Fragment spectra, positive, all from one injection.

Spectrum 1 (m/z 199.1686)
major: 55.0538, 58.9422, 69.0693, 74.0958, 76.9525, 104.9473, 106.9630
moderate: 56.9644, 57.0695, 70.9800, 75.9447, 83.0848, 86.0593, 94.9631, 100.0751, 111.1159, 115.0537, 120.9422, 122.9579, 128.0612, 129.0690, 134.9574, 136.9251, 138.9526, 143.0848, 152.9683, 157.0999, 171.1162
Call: The ion is C12H23O2+. Much of the strong signal is not assigned to this ion. Observed at 767 s.

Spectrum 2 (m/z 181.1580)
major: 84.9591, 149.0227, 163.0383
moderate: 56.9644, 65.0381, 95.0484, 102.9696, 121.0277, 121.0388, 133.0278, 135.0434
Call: Best ion formula, uncertain: C12H21O+. This ion alone may not settle the call. Much of the strong signal is not assigned to this ion. Observed at 772 s.

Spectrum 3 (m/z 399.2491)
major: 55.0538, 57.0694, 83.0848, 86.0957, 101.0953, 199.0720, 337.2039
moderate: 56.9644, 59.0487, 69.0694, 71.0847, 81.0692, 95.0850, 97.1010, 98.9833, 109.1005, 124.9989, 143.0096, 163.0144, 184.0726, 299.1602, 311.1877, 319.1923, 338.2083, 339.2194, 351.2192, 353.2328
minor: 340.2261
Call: Low-mass fragments fit 109.1005 C8H13+, 101.0953 C6H13O+, 97.1010 C7H13+, 95.0850 C7H11+, 86.0957 C5H12N+, 83.0848 C6H11+, 81.0692 C6H9+, 71.0847 C5H11+, 69.0694 C5H9+, 59.0487 C3H7O+, 57.0694 C4H9+, 55.0538 C4H7+. Formula: undetermined. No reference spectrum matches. Observed at 774 s.

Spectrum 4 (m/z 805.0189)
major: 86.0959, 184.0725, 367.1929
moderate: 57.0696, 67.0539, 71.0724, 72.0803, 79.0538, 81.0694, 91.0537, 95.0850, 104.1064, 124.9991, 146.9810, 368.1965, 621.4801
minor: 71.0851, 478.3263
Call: Low-mass fragments fit 104.1064 C5H14NO+, 95.0850 C7H11+, 91.0537 C7H7+, 86.0959 C5H12N+, 81.0694 C6H9+, 79.0538 C6H7+, 72.0803 C4H10N+, 67.0539 C5H7+, 57.0696 C4H9+. Formula: undetermined. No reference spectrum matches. Observed at 767 s.

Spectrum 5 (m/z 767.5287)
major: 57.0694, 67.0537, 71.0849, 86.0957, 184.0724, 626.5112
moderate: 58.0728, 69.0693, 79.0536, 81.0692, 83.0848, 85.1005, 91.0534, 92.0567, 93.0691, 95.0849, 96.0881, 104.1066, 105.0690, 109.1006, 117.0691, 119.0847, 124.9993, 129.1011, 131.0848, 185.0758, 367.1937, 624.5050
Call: Low-mass fragments fit 131.0848 C10H11+, 129.1011 C6H13N2O+, 119.0847 C9H11+, 117.0691 C9H9+, 109.1006 C8H13+, 105.0690 C8H9+, 104.1066 C5H14NO+, 95.0849 C7H11+, 93.0691 C7H9+, 91.0534 C7H7+, 86.0957 C5H12N+, 85.1005 C6H13+, 83.0848 C6H11+, 81.0692 C6H9+, 79.0536 C6H7+, 71.0849 C5H11+, 69.0693 C5H9+, 67.0537 C5H7+, 57.0694 C4H9+. Commonly read as 91.0534 (benzyl or tropylium), though other structures fit. Formula: undetermined. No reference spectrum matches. Observed at 768 s.

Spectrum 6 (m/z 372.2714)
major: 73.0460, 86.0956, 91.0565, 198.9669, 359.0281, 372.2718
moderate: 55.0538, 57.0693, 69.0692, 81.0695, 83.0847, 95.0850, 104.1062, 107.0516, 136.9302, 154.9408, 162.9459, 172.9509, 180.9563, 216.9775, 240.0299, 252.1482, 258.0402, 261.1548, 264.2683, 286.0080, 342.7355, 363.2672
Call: Low-mass fragments fit 104.1062 C5H14NO+, 95.0850 C7H11+, 86.0956 C5H12N+, 83.0847 C6H11+, 81.0695 C6H9+, 69.0692 C5H9+, 57.0693 C4H9+, 55.0538 C4H7+. Commonly read as 104.1062 (choline), though other structures fit. Formula: undetermined. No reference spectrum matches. Observed at 770 s.

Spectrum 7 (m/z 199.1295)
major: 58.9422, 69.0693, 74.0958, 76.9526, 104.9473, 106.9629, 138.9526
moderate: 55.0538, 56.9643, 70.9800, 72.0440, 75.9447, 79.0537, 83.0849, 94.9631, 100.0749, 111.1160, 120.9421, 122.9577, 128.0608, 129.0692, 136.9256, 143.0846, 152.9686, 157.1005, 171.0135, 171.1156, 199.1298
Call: Low-mass fragments fit 74.0958 C4H12N+. Formula: undetermined. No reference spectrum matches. Observed at 776 s.

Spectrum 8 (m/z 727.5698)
major: 86.0957 [C5H12N+], 146.9808 [C2H5NaO4P+], 544.5045, 668.4962 [C36H72NNaO6P+ (C3H9N lost)]
moderate: 71.0725, 236.1480, 237.1516, 522.5216 [C34H68NO2+]
minor: 110.0704, 184.0731, 488.3983
Call: Likely formula C39H81N2O6P ([M+Na]+, ion C39H81N2NaO6P+). Observed at 769 s.

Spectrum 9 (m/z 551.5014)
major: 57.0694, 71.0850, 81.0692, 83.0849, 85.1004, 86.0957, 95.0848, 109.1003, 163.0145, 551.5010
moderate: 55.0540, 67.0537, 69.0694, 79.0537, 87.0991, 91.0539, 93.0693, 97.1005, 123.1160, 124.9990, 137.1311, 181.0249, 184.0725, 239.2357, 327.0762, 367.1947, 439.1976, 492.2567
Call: Low-mass fragments fit 137.1311 C10H17+, 123.1160 C9H15+, 109.1003 C8H13+, 97.1005 C7H13+, 95.0848 C7H11+, 93.0693 C7H9+, 91.0539 C7H7+, 86.0957 C5H12N+, 85.1004 C6H13+, 83.0849 C6H11+, 81.0692 C6H9+, 79.0537 C6H7+, 71.0850 C5H11+, 69.0694 C5H9+, 67.0537 C5H7+, 57.0694 C4H9+, 55.0540 C4H7+. Formula: undetermined. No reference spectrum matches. Observed at 769 s.

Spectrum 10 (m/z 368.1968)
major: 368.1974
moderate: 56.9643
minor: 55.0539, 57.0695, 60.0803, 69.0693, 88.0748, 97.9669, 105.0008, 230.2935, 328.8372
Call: Low-mass fragments fit 88.0748 C4H10NO+, 69.0693 C5H9+, 60.0803 C3H10N+, 57.0695 C4H9+, 55.0539 C4H7+. Formula: undetermined. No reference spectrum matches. Observed at 768 s.

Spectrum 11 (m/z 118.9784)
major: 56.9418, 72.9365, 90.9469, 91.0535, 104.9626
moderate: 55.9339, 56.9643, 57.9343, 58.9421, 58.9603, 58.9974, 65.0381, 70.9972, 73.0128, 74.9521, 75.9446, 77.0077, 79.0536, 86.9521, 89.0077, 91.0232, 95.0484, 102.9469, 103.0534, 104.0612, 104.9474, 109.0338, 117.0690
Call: Reads as iron adduct ion (FeC2H7O2+). Observed at 774 s.

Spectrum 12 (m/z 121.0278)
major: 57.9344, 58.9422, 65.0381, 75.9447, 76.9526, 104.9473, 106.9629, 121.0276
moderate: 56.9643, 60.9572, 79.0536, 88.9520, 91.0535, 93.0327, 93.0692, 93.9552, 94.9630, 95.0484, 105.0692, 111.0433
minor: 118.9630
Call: Best ion formula, uncertain: C7H5O2+. Much of the strong signal is not assigned to this ion. Observed at 774 s.

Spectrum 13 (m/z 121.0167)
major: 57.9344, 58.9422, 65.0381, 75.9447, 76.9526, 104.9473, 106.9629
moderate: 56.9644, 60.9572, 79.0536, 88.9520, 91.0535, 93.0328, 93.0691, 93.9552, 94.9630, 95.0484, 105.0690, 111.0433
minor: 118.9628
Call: Reads as inorganic or metal-containing ion. Observed at 770 s.

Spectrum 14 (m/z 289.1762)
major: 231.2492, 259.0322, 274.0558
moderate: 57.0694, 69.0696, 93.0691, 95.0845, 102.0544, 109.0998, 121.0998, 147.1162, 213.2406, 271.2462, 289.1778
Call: Low-mass fragments fit 147.1162 C11H15+, 121.0998 C9H13+, 109.0998 C8H13+, 102.0544 C4H8NO2+, 95.0845 C7H11+, 93.0691 C7H9+, 69.0696 C5H9+, 57.0694 C4H9+. Formula: undetermined. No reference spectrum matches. Observed at 776 s.

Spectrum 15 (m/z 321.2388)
major: 321.2391 [precursor]
moderate: 55.0538 [C4H7+], 56.9643, 57.0696 [C4H9+], 64.9202, 69.0694 [C5H9+], 81.0694 [C6H9+], 93.0691 [C7H9+], 95.0850 [C7H11+], 97.0998 [C7H13+], 98.9834, 109.1005 [C8H13+], 137.0949 [C9H13O+ (C9H21NaO2 lost)], 146.9814
minor: 67.0536 [C5H7+]
Call: Best ion formula, uncertain: C18H34NaO3+. This ion alone may not settle the call. Observed at 773 s.

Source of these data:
Mass spectrometer: Orbitrap Fusion Lumos
Method: C18 HSS T3, positive mode
Run type: blank
Title: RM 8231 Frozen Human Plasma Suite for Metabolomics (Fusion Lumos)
